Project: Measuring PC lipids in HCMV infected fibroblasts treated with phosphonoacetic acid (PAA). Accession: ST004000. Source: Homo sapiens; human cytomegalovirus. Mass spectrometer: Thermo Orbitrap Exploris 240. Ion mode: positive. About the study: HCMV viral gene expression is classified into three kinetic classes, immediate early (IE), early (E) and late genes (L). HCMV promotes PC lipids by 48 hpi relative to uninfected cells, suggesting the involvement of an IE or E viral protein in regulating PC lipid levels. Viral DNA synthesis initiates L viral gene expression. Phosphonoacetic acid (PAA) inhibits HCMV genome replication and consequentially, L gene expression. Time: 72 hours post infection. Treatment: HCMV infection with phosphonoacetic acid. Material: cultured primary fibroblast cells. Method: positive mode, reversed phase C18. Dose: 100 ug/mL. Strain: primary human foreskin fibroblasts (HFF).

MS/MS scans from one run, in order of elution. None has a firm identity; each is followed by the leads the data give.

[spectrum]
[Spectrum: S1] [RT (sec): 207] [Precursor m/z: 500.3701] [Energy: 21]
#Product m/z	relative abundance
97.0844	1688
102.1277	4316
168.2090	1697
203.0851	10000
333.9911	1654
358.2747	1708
Ion formula probably C29H51NNaO4+. Another ion of the same compound would help confirm this.

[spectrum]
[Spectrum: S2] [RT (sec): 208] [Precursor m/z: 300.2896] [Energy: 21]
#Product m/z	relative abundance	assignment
60.9238	1564
194.0089	2191
223.9307	1481
250.0632	1643
282.2793	10000	C18H36NO+ loss of H2O
300.2898	5903	precursor
C18H38NO2+; most likely C18H37NO2 as [M+H]+. No structure assigned.

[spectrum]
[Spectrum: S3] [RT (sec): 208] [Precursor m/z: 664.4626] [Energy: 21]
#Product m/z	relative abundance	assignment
89.0598	1504	C4H9O2+
89.0984	1252
104.0495	1180
133.0859	2317	C6H13O3+
157.9296	1526
191.0345	1309	C10H7O4+
203.0853	6035	C16H11+
501.2756	1340
628.1669	1499
647.4369	1785	C34H63O11+ loss of NH3
664.4602	10000	precursor
Tentatively Oxtoxynol-10, CC(C)(C)CC(C)(C)c1ccc(OCCOCCOCCOCCOCCOCCOCCOCCOCCOCCO)cc1 (C34H62O11, [M+NH4]+). A better scan would help confirm this. The spectrum may be mixed.
Chance of each structure for C34H62O11 [M+NH4]+: 0.56 Oxtoxynol-10, CC(C)(C)CC(C)(C)c1ccc(OCCOCCOCCOCCOCCOCCOCCOCCOCCOCCO)cc1; 0.06 CCCCCCCCc1ccc(OCCOCCOCCOCCOCCOCCOCCOCCOCCOCCO)cc1; 0.04 CCCCCC(C)(C)c1ccc(OCCOCCOCCOCCOCCOCCOCCOCCOCCOCCO)cc1; 0.03 CC(C)(C)c1ccc(OCCOCCOCCOCCOCCOCCOCCOCCOCCOCCO)c(C(C)(C)C)c1; 0.31 something else

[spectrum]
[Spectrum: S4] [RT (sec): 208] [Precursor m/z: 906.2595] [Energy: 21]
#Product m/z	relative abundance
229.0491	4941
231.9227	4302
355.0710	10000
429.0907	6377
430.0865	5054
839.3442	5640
Likely siloxane background ion. A better scan would help confirm this.

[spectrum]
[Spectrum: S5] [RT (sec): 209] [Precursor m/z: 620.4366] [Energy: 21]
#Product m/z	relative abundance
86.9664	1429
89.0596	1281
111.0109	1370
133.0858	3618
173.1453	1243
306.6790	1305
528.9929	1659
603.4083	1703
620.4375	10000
Ion formula probably C32H62NO10+.

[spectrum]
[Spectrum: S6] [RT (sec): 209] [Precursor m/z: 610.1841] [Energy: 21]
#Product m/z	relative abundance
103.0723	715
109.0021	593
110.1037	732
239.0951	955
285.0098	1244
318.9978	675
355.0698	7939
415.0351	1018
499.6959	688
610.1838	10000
Likely siloxane background ion. A better scan would help confirm this.

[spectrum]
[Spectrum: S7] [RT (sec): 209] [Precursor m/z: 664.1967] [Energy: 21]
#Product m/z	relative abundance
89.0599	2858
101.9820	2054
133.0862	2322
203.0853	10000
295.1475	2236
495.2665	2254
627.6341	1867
No confident formula. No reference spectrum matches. The spectrum may be mixed.

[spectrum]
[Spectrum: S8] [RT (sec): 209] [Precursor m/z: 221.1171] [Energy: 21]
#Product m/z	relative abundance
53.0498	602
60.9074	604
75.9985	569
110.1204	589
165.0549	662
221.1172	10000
The ion is C13H17O3+. A better scan would help confirm this.

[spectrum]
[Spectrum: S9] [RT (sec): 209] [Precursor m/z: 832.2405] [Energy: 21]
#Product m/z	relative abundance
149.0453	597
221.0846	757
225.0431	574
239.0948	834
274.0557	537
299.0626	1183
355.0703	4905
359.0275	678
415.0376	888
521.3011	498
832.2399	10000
Likely siloxane background ion.

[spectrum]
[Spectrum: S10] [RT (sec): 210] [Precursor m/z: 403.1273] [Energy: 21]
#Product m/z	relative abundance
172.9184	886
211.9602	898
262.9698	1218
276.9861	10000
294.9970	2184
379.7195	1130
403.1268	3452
Likely metal adduct ion.

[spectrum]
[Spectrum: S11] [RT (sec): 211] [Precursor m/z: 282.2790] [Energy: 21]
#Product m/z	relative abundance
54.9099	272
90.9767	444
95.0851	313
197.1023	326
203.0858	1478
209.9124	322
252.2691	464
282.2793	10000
Ion formula probably C18H36NO+.

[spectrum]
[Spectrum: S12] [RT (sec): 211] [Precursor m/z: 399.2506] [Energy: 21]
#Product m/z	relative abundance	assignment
57.0699	1317	C4H9+
101.0962	1572	C6H13O+
119.9163	928
199.0732	3860	C6H16O5P+
261.1236	935
299.1620	1912	C12H28O6P+
314.1949	931
399.2511	10000	precursor
Likely Tri(butoxyethyl)phosphate, CCCCOCCOP(=O)(OCCOCCCC)OCCOCCCC (C18H39O7P, [M+H]+). Class: Organic phosphoric acids and derivatives.
Chance of each structure for C18H39O7P [M+H]+: 0.80 Tri(butoxyethyl)phosphate, CCCCOCCOP(=O)(OCCOCCCC)OCCOCCCC; 0.04 tris[2-(2-methylpropoxy)ethyl] phosphate, CC(C)COCCOP(=O)(OCCOCC(C)C)OCCOCC(C)C; 0.16 something else

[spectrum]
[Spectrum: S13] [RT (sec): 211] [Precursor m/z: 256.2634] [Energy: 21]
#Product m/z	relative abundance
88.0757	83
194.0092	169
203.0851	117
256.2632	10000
Ion formula probably C16H34NO+. A better scan would help confirm this.

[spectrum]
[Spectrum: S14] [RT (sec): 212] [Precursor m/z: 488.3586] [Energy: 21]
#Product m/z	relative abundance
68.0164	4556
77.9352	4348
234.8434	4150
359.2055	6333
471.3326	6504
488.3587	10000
Ion formula probably C26H50NO7+. A better scan would help confirm this.

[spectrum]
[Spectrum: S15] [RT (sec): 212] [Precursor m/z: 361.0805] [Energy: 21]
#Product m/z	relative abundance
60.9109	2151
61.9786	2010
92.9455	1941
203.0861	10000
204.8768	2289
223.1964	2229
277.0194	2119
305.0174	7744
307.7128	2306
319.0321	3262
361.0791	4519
Likely metal adduct ion. A better scan would help confirm this.
